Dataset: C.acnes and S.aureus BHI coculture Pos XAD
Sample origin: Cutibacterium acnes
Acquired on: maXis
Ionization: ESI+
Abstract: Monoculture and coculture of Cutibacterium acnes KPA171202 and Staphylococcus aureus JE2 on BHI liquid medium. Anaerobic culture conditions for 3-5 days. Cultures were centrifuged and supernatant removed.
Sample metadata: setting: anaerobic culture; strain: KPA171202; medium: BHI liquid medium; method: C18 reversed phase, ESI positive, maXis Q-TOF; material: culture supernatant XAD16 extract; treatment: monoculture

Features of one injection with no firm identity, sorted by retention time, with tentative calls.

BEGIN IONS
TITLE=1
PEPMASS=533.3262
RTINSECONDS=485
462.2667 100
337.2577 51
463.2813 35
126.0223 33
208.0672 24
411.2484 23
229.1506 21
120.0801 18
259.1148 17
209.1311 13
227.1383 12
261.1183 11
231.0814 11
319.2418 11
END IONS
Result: Tentatively Taurocholic acid, CC(CCC(=O)NCCS(=O)(=O)O)C1CCC2C3C(O)CC4CC(O)CCC4(C)C3CC(O)C12C or a related isomer (C26H45NO7S, [M+NH4]+). Class: Steroids and steroid derivatives. Estimated probability 0.68.
Peak assignments: 337.2577 C21H37OS+ | 261.1183 C15H19NOS+• | 259.1148 C16H19OS+ | 208.0672 C10H12N2OS+• | 126.0223 C2H8NO3S+
Structure candidates for C26H45NO7S [M+NH4]+, most likely first: Taurocholic acid, CC(CCC(=O)NCCS(=O)(=O)O)C1CCC2C3C(O)CC4CC(O)CCC4(C)C3CC(O)C12C (0.26) | taurohyocholic acid, CC(CCC(=O)NCCS(=O)(=O)O)C1CCC2C3C(O)C(O)C4CC(O)CCC4(C)C3CCC12C (0.05) | CC(CCC(=O)NCCS(=O)(=O)O)C1CCC2C3CC(O)C4CC(O)CCC4(C)C3CC(O)C12C (0.04) | something else (0.65)

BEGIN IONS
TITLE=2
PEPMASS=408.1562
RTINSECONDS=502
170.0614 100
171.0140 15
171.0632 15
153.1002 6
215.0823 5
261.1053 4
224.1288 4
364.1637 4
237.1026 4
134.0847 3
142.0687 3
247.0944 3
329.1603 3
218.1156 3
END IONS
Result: Likely formula C22H21N3O5 ([M+H]+, ion C22H22N3O5+). Estimated probability 0.78.
Peak assignments: 215.0823 C12H11N2O2+ | 170.0614 C11H8NO+

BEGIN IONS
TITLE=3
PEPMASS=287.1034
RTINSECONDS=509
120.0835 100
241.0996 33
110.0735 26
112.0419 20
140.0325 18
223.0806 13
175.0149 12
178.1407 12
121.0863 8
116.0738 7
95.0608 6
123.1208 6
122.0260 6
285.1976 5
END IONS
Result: Tentative composition C15H15N2O4+. This scan alone may not settle the call. Some main peaks are unassigned, so the spectrum may be mixed.
